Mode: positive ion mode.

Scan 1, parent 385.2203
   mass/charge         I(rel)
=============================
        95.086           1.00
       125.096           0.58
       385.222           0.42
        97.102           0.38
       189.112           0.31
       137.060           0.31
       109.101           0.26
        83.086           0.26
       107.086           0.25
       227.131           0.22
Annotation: Best ion formula, uncertain: C20H33O7+. Another ion of the same compound would help confirm this. RT = 239 s.
Peaks: 385.222: C20H33O7+ precursor; 189.112: C9H17O4+; 137.060: C8H9O2+; 109.101: C8H13+; 107.086: C8H11+; 97.102: C7H13+; 95.086: C7H11+; 83.086: C6H11+

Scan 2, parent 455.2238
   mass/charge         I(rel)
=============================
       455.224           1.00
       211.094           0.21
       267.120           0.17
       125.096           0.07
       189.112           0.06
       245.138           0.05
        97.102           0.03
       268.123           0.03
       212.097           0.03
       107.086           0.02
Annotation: Best ion formula, uncertain: C21H36NaO9+. RT = 239 s.
Peaks: 455.224: C21H36NaO9+ precursor; 267.120: C12H20NaO5+; 245.138: C12H21O5+; 211.094: C9H16NaO4+; 189.112: C9H17O4+; 107.086: C8H11+; 97.102: C7H13+

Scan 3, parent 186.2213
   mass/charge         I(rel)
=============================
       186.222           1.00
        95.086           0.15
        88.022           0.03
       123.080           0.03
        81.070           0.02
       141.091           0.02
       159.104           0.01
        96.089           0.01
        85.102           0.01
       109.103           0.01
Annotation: Composition C12H28N+; not identified further. Possibly formed in the source. RT = 240 s

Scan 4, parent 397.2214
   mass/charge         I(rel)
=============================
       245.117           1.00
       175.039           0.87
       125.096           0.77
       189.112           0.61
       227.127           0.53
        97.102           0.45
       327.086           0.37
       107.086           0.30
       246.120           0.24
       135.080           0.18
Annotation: Low-mass fragments fit 107.086 C8H11+, 97.102 C7H13+. RT = 240 s

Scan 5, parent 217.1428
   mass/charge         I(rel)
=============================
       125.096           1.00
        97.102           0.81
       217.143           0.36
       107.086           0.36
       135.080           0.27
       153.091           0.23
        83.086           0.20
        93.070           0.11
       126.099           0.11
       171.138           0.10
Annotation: [M+H]+ of C11H20O4; best candidate, uncertain: azelaic acid monoethyl ester, CCOC(=O)CCCCCCCC(=O)O. RT = 240 s.
Chance of each structure for C11H20O4 [M+H]+: azelaic acid monoethyl ester, CCOC(=O)CCCCCCCC(=O)O (0.55); Undecanedioic acid, O=C(O)CCCCCCCCCC(=O)O (0.03); other (0.42)
Peaks: 217.143: C11H21O4+ precursor; 171.138: C10H19O2+; 107.086: C8H11+; 97.102: C7H13+; 93.070: C7H9+; 83.086: C6H11+

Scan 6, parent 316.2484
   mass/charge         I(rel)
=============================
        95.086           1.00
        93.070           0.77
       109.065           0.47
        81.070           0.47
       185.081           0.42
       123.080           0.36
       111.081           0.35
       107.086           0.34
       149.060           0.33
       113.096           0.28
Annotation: C17H34NO4+; most likely C17H30O4 as [M+NH4]+. No structure assigned. RT = 240 s.
Peaks: 149.060: C9H9O2+; 113.096: C7H13O+; 111.081: C7H11O+; 109.065: C7H9O+; 107.086: C8H11+; 95.086: C7H11+; 93.070: C7H9+; 81.070: C6H9+

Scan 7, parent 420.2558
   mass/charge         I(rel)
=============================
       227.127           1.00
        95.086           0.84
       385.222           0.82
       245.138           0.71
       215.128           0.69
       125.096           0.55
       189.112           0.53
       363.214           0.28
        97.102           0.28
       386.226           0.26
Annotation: Low-mass fragments fit 97.102 C7H13+, 95.086 C7H11+. RT = 241 s

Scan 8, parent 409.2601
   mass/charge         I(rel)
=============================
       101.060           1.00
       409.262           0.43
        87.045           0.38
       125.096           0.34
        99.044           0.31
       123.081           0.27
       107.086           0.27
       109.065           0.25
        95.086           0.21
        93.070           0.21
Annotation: Formula candidates: C24H33N4O2+, score 0.12. Low-mass fragments fit 109.065 C7H9O+, 107.086 C8H11+, 101.060 C5H9O2+, 99.044 C5H7O2+, 95.086 C7H11+, 93.070 C7H9+, 87.045 C4H7O2+. RT = 242 s

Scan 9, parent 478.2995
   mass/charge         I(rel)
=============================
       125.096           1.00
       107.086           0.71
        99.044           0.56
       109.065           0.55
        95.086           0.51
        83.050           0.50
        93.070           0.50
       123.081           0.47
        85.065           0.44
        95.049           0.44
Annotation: Best ion formula, uncertain: C23H44NO9+. RT = 243 s.
Peaks: 109.065: C7H9O+; 107.086: C8H11+; 99.044: C5H7O2+; 95.086: C7H11+; 95.049: C6H7O+; 93.070: C7H9+; 85.065: C5H9O+; 83.050: C5H7O+

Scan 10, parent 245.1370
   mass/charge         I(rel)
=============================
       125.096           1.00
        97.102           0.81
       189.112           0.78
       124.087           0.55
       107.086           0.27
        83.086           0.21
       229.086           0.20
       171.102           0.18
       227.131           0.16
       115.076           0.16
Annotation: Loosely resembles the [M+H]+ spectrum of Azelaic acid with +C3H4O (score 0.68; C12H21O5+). Low-mass fragments fit 171.102 C9H15O3+, 124.087 C6H10N3+, 115.076 C6H11O2+, 107.086 C8H11+, 97.102 C7H13+, 83.086 C6H11+. RT = 244 s

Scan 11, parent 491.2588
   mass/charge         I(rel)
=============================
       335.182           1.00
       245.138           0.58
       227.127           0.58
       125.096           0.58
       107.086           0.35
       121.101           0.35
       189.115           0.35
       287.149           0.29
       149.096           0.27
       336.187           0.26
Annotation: Best ion formula, uncertain: C25H40NaO8+. A better scan would help confirm this. RT = 245 s.
Peaks: 335.182: C17H28NaO5+; 287.149: C14H23O6+; 245.138: C12H21O5+; 227.127: C12H19O4+; 107.086: C8H11+

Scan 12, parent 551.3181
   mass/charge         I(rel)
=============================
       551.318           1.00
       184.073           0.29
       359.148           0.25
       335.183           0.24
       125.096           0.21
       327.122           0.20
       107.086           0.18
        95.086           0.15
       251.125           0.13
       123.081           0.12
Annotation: Low-mass fragments fit 107.086 C8H11+, 95.086 C7H11+. RT = 246 s

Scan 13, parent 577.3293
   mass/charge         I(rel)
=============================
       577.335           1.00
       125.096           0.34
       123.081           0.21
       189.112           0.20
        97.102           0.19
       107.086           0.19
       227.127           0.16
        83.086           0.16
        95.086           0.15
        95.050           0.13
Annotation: Formula candidates: C31H49N2O6S+, score 0.38. Low-mass fragments fit 107.086 C8H11+, 97.102 C7H13+, 95.086 C7H11+, 95.050 C6H7O+, 83.086 C6H11+. RT = 246 s

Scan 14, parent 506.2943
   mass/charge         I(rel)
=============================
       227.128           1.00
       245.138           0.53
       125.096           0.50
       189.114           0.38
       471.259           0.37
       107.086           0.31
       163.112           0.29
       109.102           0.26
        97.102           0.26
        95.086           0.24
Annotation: Best ion formula, uncertain: C24H44NO10+. RT = 246 s.
Peaks: 471.259: C24H39O9+; 245.138: C12H21O5+; 227.128: C12H19O4+; 189.114: C12H15NO+•; 163.112: C11H15O+; 109.102: C8H13+; 107.086: C8H11+; 97.102: C7H13+; 95.086: C7H11+

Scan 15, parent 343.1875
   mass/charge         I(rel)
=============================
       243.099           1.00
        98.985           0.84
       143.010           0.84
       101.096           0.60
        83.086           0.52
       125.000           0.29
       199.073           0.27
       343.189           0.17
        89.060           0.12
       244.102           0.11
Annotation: [M+H]+ of C14H31O7P; best candidate, uncertain: bis(2-butoxyethyl) 2-hydroxyethyl phosphate, CCCCOCCOP(=O)(OCCO)OCCOCCCC. Class: Organic phosphoric acids and derivatives. RT = 247 s.
Chance of each structure for C14H31O7P [M+H]+: bis(2-butoxyethyl) 2-hydroxyethyl phosphate, CCCCOCCOP(=O)(OCCO)OCCOCCCC (0.60); CCCCOCCOCCOP(=O)(O)OCCOCCCC (in silico) (0.05); other (0.35)
Peaks: 343.189: C14H32O7P+ precursor; 243.099: C8H20O6P+; 199.073: C6H16O5P+; 143.010: C2H8O5P+; 125.000: C2H6O4P+; 101.096: C6H13O+; 98.985: H4O4P+; 89.060: C4H9O2+; 83.086: C6H11+

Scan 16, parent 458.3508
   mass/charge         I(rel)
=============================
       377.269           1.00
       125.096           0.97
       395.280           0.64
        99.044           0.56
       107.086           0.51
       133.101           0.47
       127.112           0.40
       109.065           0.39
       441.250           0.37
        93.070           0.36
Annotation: Low-mass fragments fit 127.112 C8H15O+, 109.065 C7H9O+, 107.086 C8H11+, 99.044 C5H7O2+, 93.070 C7H9+. RT = 247 s

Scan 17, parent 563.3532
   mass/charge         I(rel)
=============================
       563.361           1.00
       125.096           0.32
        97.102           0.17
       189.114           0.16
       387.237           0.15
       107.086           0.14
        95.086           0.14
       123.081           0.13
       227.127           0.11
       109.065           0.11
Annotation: Low-mass fragments fit 109.065 C7H9O+, 107.086 C8H11+, 97.102 C7H13+, 95.086 C7H11+. RT = 248 s

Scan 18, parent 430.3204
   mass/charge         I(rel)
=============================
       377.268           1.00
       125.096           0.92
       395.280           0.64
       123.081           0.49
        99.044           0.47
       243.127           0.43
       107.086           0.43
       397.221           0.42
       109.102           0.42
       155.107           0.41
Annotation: Low-mass fragments fit 155.107 C9H15O2+, 109.102 C8H13+, 107.086 C8H11+, 99.044 C5H7O2+. RT = 248 s

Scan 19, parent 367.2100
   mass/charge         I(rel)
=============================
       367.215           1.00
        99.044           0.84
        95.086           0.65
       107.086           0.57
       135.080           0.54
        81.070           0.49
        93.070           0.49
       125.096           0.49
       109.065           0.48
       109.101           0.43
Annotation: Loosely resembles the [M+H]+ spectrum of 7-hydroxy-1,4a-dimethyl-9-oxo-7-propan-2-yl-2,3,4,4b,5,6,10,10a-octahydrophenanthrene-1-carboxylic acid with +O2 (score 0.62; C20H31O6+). Formula candidates: C20H31O6+, score 0.38. Low-mass fragments fit 109.101 C8H13+, 109.065 C7H9O+, 107.086 C8H11+, 99.044 C5H7O2+, 95.086 C7H11+, 93.070 C7H9+, 81.070 C6H9+. RT = 249 s

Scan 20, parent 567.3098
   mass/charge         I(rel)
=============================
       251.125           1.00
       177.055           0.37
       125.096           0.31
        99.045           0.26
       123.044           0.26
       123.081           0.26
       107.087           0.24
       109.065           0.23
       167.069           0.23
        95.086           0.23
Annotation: Low-mass fragments fit 123.044 C7H7O2+, 109.065 C7H9O+, 99.045 C5H7O2+, 95.086 C7H11+. RT = 250 s

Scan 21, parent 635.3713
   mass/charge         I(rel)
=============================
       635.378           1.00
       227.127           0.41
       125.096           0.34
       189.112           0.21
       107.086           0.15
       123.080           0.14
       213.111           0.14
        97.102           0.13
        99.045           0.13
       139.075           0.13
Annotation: Low-mass fragments fit 107.086 C8H11+, 99.045 C5H7O2+, 97.102 C7H13+. RT = 250 s

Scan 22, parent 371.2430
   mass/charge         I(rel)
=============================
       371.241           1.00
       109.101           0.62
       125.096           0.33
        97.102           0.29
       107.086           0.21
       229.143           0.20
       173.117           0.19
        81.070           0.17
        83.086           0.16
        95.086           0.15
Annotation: Best ion formula, uncertain: C20H35O6+. A better scan would help confirm this. RT = 251 s.
Peaks: 371.241: C20H35O6+ precursor; 229.143: C12H21O4+; 173.117: C9H17O3+; 109.101: C8H13+; 107.086: C8H11+; 97.102: C7H13+; 95.086: C7H11+; 83.086: C6H11+; 81.070: C6H9+

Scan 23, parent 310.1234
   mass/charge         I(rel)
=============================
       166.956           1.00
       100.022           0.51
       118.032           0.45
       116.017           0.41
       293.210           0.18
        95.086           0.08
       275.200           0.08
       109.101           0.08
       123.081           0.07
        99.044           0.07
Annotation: Low-mass fragments fit 109.101 C8H13+, 99.044 C5H7O2+, 95.086 C7H11+. RT = 251 s

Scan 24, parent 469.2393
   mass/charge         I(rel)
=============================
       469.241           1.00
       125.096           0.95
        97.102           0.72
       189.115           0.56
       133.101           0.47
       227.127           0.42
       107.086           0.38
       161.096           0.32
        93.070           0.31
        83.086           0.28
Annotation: C22H38NaO9+; most likely C22H38O9 as [M+Na]+. No structure assigned. A better scan would help confirm this. RT = 252 s.
Peaks: 469.241: C22H38NaO9+ precursor; 227.127: C12H19O4+; 161.096: C11H13O+; 107.086: C8H11+; 97.102: C7H13+; 93.070: C7H9+; 83.086: C6H11+

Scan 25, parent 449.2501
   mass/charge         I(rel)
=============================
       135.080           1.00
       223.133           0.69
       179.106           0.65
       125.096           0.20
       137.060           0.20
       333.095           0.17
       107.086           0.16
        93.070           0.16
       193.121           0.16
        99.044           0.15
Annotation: Formula candidates: C23H38NaO7+, score 0.21. Low-mass fragments fit 107.086 C8H11+, 99.044 C5H7O2+, 93.070 C7H9+. RT = 252 s

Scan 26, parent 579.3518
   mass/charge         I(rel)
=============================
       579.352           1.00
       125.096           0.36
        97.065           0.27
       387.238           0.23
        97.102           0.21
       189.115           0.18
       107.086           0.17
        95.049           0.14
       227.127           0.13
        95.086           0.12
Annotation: Best ion formula, uncertain: C32H51O9+. A better scan would help confirm this. RT = 252 s.
Peaks: 579.352: C32H51O9+ precursor; 387.238: C20H35O7+; 227.127: C12H19O4+; 107.086: C8H11+; 97.102: C7H13+; 97.065: C6H9O+; 95.086: C7H11+; 95.049: C6H7O+

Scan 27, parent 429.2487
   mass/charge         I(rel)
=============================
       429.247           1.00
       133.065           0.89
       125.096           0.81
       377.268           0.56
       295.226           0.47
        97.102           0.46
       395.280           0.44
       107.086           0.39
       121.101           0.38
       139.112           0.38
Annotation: Composition C22H37O8+; not identified further. A better scan would help confirm this. RT = 253 s.
Peaks: 429.247: C22H37O8+ precursor; 295.226: C18H31O3+; 139.112: C9H15O+; 133.065: C9H9O+; 107.086: C8H11+; 97.102: C7H13+

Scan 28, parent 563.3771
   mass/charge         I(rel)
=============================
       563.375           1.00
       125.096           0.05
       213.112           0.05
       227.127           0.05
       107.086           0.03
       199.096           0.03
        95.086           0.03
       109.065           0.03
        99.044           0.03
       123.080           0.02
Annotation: [M+Na]+ of C27H56O10; best candidate, uncertain: PPG (9), CC(O)COC(C)COC(C)COC(C)COC(C)COC(C)COC(C)COC(C)COC(C)CO. Another ion of the same compound would help confirm this. RT = 253 s.
Peaks: 563.375: C27H56NaO10+ precursor; 227.127: C12H19O4+; 213.112: C11H17O4+; 199.096: C10H15O4+; 109.065: C7H9O+; 107.086: C8H11+; 99.044: C5H7O2+; 95.086: C7H11+

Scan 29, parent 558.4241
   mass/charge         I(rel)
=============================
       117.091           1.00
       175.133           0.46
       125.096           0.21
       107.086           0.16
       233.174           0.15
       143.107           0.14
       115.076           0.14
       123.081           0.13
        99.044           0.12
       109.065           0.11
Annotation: Low-mass fragments fit 143.107 C8H15O2+, 117.091 C6H13O2+, 115.076 C6H11O2+, 109.065 C7H9O+, 107.086 C8H11+, 99.044 C5H7O2+. RT = 254 s

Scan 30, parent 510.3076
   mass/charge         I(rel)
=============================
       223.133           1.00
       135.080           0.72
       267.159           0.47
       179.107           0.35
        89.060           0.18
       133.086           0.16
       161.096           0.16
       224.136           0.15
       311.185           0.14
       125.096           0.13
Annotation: Tentatively CC(C)(c1ccc(OCCOCCOCCO)cc1)c1ccc(OCCOCCOCCO)cc1 or a related isomer (C27H40O8, [M+NH4]+). RT = 254 s.
Chance of each structure for C27H40O8 [M+NH4]+: CC(C)(c1ccc(OCCOCCOCCO)cc1)c1ccc(OCCOCCOCCO)cc1 (0.35); other (0.65)
Peaks: 311.185: C17H27O5+; 267.159: C15H23O4+; 223.133: C13H19O3+; 179.107: C11H15O2+; 161.096: C11H13O+

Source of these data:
Listed for the study as a whole: Homo sapiens, environmental samples
MS platform: Orbitrap (Q-Exactive)
Study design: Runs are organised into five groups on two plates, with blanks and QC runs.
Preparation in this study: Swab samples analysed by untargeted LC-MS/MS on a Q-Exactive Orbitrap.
Material: swab
